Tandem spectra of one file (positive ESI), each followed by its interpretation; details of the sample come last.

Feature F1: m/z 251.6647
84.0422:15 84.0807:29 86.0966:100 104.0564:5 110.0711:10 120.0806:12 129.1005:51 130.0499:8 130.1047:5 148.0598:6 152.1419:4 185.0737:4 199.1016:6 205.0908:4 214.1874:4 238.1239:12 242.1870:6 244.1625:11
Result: Not annotated. RT 114 s.

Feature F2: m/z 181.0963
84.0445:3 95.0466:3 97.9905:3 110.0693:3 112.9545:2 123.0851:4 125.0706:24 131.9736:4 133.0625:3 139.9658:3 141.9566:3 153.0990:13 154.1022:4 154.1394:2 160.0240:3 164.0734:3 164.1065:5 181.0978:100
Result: Ion formula C9H13N2O2+; adduct and structure open. A better scan would help confirm this. RT 114 s.

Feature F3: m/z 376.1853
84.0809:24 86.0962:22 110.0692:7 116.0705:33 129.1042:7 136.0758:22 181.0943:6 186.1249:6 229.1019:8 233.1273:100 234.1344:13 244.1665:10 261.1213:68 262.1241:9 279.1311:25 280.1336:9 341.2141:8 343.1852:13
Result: [M+H]+ of C19H25N3O5; a weak lead is Pro-Tyr-Pro, O=C(NC(Cc1ccc(O)cc1)C(=O)N1CCCC1C(=O)O)C1CCCN1 or something close to it. RT 114 s.
Peaks:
  84.0809: C5H10N+
  86.0962: C5H12N+
  116.0705: C5H10NO2+
  136.0758: C8H10NO+
  229.1019: C18H13+
  233.1273: C13H17N2O2+
  234.1344: C10H20NO5+
  261.1213: C14H17N2O3+
  279.1311: C14H19N2O4+ (loss of C5H7NO)
Candidates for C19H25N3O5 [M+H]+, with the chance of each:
  Pro-Tyr-Pro, O=C(NC(Cc1ccc(O)cc1)C(=O)N1CCCC1C(=O)O)C1CCCN1 70%
  not listed 30%

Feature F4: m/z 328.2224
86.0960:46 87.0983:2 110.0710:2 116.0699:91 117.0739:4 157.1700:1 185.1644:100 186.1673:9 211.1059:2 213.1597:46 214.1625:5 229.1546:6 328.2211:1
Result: [M+H]+ of C16H29N3O4; a weak lead is Ile-Val-Pro, CCC(C)C(N)C(=O)NC(C(=O)N1CCCC1C(=O)O)C(C)C or something close to it. RT 115 s.
Peaks:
  86.0960: C5H12N+
  116.0699: C5H10NO2+
  185.1644: C10H21N2O+
  213.1597: C11H21N2O2+
  229.1546: C11H21N2O3+ (loss of C5H9NO)
  328.2211: C16H30N3O4+ precursor
Candidates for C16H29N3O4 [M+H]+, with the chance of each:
  Val-Leu-Pro, CC(C)CC(NC(=O)C(N)C(C)C)C(=O)N1CCCC1C(=O)O 29%
  Val-Ile-Pro, CCC(C)C(NC(=O)C(N)C(C)C)C(=O)N1CCCC1C(=O)O 14%
  Ile-Val-Pro, CCC(C)C(N)C(=O)NC(C(=O)N1CCCC1C(=O)O)C(C)C 6%
  Leu-Val-Pro, CC(C)CC(N)C(=O)NC(C(=O)N1CCCC1C(=O)O)C(C)C 5%
  not listed 46%

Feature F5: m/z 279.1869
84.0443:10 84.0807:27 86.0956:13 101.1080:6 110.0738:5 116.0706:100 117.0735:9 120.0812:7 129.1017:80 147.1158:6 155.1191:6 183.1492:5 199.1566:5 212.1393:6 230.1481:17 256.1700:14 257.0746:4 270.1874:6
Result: By mass alone: 120.0812 C8H10N+, 116.0706 C5H10NO2+, 101.1080 C5H13N2+, 86.0956 C5H12N+, 84.0807 C5H10N+. RT 116 s.

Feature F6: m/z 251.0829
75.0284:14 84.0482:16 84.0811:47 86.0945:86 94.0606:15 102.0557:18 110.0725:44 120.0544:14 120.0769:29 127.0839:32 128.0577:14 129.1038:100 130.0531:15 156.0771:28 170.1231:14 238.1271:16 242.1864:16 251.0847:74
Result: Ion formula C10H16N2NaO2S+; adduct and structure open. Another ion of the same compound would help confirm this. RT 117 s.

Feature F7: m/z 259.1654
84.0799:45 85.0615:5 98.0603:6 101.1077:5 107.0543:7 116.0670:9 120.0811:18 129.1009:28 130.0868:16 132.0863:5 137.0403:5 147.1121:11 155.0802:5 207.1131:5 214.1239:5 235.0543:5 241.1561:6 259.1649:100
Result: Likely formula C12H22N2O4 ([M+H]+, ion C12H23N2O4+). Likely class: Carboxylic acids and derivatives. RT 119 s.
Peaks:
  84.0799: C5H10N+
  98.0603: C5H8NO+
  101.1077: C5H13N2+
  120.0811: C8H10N+
  129.1009: C6H13N2O+
  130.0868: C6H12NO2+
  147.1121: C6H15N2O2+
  155.0802: C7H11N2O2+
  207.1131: C11H15N2O2+ (loss of CH8O2)
  241.1561: C12H21N2O3+ (loss of H2O)
  259.1649: C12H23N2O4+ precursor
Candidates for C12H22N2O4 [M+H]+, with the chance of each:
  N6-Cyclopentyloxycarbon-yl-lysine (Cyc), NC(CCCCNC(=O)OC1CCCC1)C(=O)O 8%
  NCCCCC(NC(=O)C1CCOCC1)C(=O)O (in silico) 3%
  not listed 89%

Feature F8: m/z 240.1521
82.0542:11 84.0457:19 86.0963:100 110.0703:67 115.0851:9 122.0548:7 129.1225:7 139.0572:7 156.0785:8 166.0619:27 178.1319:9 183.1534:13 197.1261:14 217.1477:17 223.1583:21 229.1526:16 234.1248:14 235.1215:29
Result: By mass alone: 86.0963 C5H12N+. RT 121 s.

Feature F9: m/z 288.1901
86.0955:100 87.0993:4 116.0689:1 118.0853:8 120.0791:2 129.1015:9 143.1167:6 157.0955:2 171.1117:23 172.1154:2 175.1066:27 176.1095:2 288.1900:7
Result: [M+H]+ of C13H25N3O4; a weak lead is Ile-Gly-Val, CCC(C)C(N)C(=O)NCC(=O)NC(C(=O)O)C(C)C or something close to it. RT 122 s.
Peaks:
  86.0955: C5H12N+
  118.0853: C5H12NO2+
  129.1015: C6H13N2O+
  143.1167: C7H15N2O+
  171.1117: C8H15N2O2+
  175.1066: C7H15N2O3+
  288.1900: C13H26N3O4+ precursor
Candidates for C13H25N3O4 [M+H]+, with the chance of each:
  Ile-Gly-Val, CCC(C)C(N)C(=O)NCC(=O)NC(C(=O)O)C(C)C 56%
  Leu-Gly-Val, CC(C)CC(N)C(=O)NCC(=O)NC(C(=O)O)C(C)C 6%
  not listed 38%

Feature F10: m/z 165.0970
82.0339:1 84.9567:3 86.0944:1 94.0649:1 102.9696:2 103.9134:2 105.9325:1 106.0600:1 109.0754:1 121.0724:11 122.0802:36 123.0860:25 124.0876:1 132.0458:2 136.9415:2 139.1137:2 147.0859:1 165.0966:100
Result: Precursor loses C2H2O to 123.0860. By mass alone: 122.0802 C4H12NO3+. Tentative formulas, best first: C4H13N4O3+ (score 0.37, explains 53%). RT 124 s.

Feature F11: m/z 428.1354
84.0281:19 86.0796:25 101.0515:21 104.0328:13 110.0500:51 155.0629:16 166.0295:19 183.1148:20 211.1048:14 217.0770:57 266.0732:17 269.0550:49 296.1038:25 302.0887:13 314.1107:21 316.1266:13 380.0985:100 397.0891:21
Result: Precursor loses CH5N to 397.0891. By mass alone: 104.0328 C3H6NO3+. RT 135 s.

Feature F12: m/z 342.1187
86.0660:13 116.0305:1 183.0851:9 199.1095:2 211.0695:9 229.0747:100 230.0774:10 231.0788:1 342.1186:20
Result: Tentative formulas, best first: C15H20NO8+ (score 0.43, explains 78%). RT 147 s.

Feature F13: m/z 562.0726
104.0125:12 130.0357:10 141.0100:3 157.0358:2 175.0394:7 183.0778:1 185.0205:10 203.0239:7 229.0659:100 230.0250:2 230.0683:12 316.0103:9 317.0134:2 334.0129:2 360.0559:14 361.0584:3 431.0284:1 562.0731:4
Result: Unassigned. RT 150 s.

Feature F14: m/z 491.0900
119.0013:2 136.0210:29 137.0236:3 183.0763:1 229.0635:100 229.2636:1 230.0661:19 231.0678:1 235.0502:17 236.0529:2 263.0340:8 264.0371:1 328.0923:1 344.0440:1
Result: No annotation. RT 150 s.

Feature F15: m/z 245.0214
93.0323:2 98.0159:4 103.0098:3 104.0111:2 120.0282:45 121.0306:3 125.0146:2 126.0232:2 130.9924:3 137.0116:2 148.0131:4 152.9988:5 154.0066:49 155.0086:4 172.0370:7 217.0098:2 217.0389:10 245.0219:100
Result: Tentative formulas, best first: C8H9N2O5S+ (score 0.09, explains 76%). RT 153 s.

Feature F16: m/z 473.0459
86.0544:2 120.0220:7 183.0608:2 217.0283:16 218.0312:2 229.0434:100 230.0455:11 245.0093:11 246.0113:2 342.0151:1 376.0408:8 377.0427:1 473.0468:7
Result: Tentative formulas, best first: C20H13N2O12+ (score 0.11, explains 93%). RT 159 s.

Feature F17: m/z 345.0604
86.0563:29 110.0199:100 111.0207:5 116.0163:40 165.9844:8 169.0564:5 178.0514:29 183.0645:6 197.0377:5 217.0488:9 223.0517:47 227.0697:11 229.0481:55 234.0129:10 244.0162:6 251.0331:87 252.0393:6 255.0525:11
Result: Not annotated. RT 161 s.

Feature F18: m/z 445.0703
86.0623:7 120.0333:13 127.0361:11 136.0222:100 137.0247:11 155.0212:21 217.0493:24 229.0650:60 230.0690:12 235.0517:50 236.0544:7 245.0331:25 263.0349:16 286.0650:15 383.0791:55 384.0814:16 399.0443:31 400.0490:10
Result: Tentative formulas, best first: C20H17N2O8S+ (score 0.10, explains 91%). RT 167 s.

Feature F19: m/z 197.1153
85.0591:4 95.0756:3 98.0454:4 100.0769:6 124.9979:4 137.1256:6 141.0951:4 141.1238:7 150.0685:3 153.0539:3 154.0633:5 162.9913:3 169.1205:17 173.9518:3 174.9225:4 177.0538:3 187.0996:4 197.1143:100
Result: Precursor loses CO to 169.1205. RT 194 s.

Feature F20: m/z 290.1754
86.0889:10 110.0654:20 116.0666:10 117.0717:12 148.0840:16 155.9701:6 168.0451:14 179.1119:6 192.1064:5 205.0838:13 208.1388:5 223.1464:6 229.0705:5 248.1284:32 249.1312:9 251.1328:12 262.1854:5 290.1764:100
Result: Tentative composition C17H24NO3+. Another ion of the same compound would help confirm this. RT 197 s.

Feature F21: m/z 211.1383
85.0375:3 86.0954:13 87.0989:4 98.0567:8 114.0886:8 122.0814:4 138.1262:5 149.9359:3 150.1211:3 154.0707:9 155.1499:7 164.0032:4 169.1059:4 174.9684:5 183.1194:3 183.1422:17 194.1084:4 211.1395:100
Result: Precursor loses CO to 183.1422. RT 198 s.

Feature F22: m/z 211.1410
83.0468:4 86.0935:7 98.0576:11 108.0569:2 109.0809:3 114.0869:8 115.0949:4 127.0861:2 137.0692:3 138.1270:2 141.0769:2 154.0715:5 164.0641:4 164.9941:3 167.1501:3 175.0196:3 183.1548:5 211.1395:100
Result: Precursor loses CO2 to 167.1501. RT 198 s.

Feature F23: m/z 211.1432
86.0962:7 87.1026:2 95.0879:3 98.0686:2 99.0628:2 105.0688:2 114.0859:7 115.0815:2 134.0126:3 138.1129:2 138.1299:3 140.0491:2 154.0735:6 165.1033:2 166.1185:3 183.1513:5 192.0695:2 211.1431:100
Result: Ion formula C11H19N2O2+; adduct and structure open. A better scan would help confirm this. RT 199 s.

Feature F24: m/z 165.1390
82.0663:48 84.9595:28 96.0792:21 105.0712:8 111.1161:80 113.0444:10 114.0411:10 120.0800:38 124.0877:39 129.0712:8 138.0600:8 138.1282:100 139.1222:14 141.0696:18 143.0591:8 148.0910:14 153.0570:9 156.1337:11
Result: Likely formula C10H16N2 ([M+H]+, ion C10H17N2+). RT 200 s.
Peaks:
  82.0663: C5H8N+ (loss of C5H9N)
  96.0792: C6H10N+ (loss of C4H7N)
  105.0712: C8H9+ (loss of C2H8N2)
  111.1161: C8H15+ (loss of C2H2N2)
  120.0800: C8H10N+ (loss of C2H7N)
  138.1282: C9H16N+ (loss of HCN)
  139.1222: C8H15N2+ (loss of C2H2)
Candidates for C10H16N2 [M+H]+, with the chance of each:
  2,5-diisocyano-2,5-dimethylhexane, [C-]#[N+]C(C)(C)CCC(C)(C)[N+]#[C-] 30%
  1,8-diisocyanooctane, [C-]#[N+]CCCCCCCC[N+]#[C-] 15%
  2,2,5,5-tetramethylhexanedinitrile, CC(C)(C#N)CCC(C)(C)C#N 11%
  2,5-diisocyano-2,4-dimethylhexane, [C-]#[N+]C(C)C(C)CC(C)(C)[N+]#[C-] 5%
  not listed 39%

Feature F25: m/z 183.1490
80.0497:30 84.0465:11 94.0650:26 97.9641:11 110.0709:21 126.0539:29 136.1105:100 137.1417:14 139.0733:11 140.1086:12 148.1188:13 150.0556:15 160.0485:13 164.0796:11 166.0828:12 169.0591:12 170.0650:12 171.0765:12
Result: Tentative composition C10H19N2O+. RT 200 s.

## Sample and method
Study organism: Escherichia coli
MS platform: maXis 4G
Sample: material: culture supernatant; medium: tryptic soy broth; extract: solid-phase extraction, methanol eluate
Project: AMG Bloom Attack
